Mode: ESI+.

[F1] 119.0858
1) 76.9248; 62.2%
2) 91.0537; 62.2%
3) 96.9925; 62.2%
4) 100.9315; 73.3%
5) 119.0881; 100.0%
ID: Ion formula probably C9H11+. Elutes at 65 s.

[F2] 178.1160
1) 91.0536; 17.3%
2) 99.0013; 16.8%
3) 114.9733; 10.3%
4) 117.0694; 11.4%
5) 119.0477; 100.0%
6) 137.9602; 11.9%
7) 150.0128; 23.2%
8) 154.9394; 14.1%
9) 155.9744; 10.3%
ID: Formula: undetermined. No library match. Elutes at 126 s.

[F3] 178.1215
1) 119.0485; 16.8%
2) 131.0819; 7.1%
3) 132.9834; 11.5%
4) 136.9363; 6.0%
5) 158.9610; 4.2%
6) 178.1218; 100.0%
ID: Ion formula probably C11H16NO+. This scan alone may not settle the call. Elutes at 124 s.

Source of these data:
MS platform: maXis
Study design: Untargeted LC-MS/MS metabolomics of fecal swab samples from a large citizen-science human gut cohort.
Sample: run type: blank
Project: AmericanGut3K dataset
